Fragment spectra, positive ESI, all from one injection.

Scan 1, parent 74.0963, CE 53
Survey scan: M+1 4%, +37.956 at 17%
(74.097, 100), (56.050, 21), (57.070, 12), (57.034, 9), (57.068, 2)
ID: Composition C4H12N+; not identified further. It comes off at 13.8 min.

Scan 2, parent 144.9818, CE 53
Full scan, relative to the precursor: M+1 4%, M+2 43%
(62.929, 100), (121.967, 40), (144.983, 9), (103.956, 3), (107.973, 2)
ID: Likely inorganic or metal-containing ion. It comes off at 13.8 min.

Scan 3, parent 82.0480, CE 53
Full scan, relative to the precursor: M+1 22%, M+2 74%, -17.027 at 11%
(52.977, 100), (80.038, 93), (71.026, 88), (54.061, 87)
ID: Composition C4H5N2+; not identified further. The selected precursor is its M+1 isotope peak. It comes off at 13.8 min.

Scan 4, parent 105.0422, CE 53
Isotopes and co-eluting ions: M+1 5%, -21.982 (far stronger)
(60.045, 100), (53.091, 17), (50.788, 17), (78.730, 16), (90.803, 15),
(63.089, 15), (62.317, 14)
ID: Tentative composition C4H6N2Na+. This ion alone may not settle the call. Some main peaks are unassigned, so the spectrum may be mixed. It comes off at 13.8 min.

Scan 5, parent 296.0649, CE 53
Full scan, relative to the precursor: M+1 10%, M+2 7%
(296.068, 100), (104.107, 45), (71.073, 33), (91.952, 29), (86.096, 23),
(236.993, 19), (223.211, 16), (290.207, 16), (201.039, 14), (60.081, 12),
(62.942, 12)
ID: Likely Glycero-3-phosphocholine, C[N+](C)(C)CCOP(=O)([O-])OCC(O)CO (C8H20NO6P, [M+K]+). Likely class: Glycerophospholipids. This scan alone may not settle the call. It comes off at 13.9 min.
Chance of each structure for C8H20NO6P [M+K]+: 0.89 Glycero-3-phosphocholine, C[N+](C)(C)CCOP(=O)([O-])OCC(O)CO; 0.11 other
Peak formulas, by exact mass: 296.068 C8H20KNO6P+ precursor; 236.993 C5H11KO6P+ (*CCOP(=O)([O-])OCC(O)CO); 104.107 C5H14NO+ choline; 86.096 C5H12N+; 60.081 C3H10N+ protonated trimethylamine

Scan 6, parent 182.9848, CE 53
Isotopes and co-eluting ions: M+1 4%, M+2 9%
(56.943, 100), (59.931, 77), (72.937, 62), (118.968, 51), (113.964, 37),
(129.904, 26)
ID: Likely inorganic or metal-containing ion. It comes off at 13.9 min.

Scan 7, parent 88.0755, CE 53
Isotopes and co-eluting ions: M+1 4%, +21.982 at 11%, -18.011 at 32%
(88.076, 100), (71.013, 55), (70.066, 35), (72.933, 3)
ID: Likely formula C4H9NO ([M+H]+, ion C4H10NO+). It comes off at 13.9 min.

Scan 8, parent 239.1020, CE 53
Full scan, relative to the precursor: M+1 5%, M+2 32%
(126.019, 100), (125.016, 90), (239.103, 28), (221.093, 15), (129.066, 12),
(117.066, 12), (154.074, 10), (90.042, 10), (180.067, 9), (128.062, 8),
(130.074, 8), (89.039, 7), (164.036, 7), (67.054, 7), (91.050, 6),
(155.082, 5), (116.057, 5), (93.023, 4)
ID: Composition C13H17ClNO+; not identified further. The selected precursor is its M+1 isotope peak. It comes off at 13.7 min.

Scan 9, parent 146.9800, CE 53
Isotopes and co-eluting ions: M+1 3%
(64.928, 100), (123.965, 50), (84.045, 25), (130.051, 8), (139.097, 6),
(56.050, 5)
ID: Likely inorganic or metal-containing ion. This scan alone may not settle the call. It comes off at 13.8 min.

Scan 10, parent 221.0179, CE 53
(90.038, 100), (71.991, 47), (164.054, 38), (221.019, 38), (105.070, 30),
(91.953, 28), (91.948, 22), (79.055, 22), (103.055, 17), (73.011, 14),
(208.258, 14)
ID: Tentative composition C5H11NaO6P+. May be an in-source fragment. The spectrum may be mixed. It comes off at 13.9 min.

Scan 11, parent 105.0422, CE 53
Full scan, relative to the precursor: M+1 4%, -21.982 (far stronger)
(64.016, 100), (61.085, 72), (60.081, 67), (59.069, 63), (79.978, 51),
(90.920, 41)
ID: Composition C4H6N2Na+; not identified further. This ion alone may not settle the call. It comes off at 13.7 min.

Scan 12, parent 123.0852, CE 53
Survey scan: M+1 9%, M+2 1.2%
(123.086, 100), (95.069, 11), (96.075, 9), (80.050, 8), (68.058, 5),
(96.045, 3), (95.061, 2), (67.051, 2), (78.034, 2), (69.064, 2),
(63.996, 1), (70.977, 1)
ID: Mass differences fit HCN to 96.075. Formula: undetermined. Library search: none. It comes off at 13.7 min.

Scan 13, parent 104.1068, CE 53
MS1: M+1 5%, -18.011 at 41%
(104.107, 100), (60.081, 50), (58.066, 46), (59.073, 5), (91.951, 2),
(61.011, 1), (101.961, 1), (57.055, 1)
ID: Tentatively Choline, C[N+](C)(C)CCO (C5H14NO, [M]+). It comes off at 13.7 min.
Chance of each structure for C5H14NO [M]+: 0.59 Choline, C[N+](C)(C)CCO; 0.41 other
Peak formulas, by exact mass: 104.107 C5H14NO+ precursor; 60.081 C3H10N+; 58.066 C3H8N+

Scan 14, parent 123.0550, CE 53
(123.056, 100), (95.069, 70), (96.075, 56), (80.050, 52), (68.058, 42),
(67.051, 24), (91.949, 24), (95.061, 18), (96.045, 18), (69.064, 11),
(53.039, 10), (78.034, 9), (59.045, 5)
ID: Composition C6H7N2O+; not identified further. The spectrum may be mixed. It comes off at 13.7 min.

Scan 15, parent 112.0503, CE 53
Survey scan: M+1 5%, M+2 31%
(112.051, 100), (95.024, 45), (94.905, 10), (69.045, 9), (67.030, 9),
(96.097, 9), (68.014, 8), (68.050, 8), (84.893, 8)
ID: [M+H]+ of C4H5N3O; probably Cytosine, N=c1ccnc(O)[nH]1 or a near isomer. It comes off at 13.8 min.
Chance of each structure for C4H5N3O [M+H]+: 0.43 Cytosine, N=c1ccnc(O)[nH]1; 0.57 other
Peak formulas, by exact mass: 112.051 C4H6N3O+ precursor; 95.024 C4H3N2O+; 69.045 C3H5N2+; 68.014 C3H2NO+; 67.030 C3H3N2+

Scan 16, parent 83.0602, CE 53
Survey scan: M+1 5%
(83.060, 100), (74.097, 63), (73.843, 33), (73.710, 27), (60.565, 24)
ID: Tentative composition C4H7N2+. This scan alone may not settle the call. Some main peaks are unassigned, so the spectrum may be mixed. It comes off at 13.8 min.

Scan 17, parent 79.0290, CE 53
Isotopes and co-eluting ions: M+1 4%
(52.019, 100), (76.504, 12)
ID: Likely formula C4H2N2 ([M+H]+, ion C4H3N2+). This scan alone may not settle the call. It comes off at 13.8 min.
Chance of each structure for C4H2N2 [M+H]+: 0.10 fumaronitrile, N#CC=CC#N; 0.90 other
Peak formulas, by exact mass: 52.019 C3H2N+

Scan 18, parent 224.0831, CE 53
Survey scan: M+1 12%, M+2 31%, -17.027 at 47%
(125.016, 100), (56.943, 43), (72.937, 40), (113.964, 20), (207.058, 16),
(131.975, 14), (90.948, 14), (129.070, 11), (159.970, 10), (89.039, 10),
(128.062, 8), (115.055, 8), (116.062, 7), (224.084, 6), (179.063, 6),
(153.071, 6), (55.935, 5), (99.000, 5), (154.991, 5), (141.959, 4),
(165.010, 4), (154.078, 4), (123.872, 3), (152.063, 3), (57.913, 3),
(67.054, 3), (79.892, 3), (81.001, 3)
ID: Composition C12H15ClNO+; not identified further. Some main peaks are unassigned, so the spectrum may be mixed. It comes off at 13.8 min.

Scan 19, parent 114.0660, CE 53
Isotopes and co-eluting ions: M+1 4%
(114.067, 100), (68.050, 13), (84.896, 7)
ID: Composition C4H8N3O+; not identified further. This scan alone may not settle the call. It comes off at 13.8 min.

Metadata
Source: Rattus norvegicus
Acquired on: Thermo Q Exactive Orbitrap
Preparation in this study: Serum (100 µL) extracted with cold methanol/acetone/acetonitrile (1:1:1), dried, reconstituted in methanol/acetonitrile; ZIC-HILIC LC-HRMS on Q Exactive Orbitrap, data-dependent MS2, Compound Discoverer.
Sample: treatment: fluoxetine; time: 3 weeks treatment; material: serum; health: control (group housed); dose: 15 mg/kg/day
Dataset: Potential serum metabolite markers and predictive features of depressive-like behavior and effective fluoxetine treatment in chronically socially isolated rats
Repository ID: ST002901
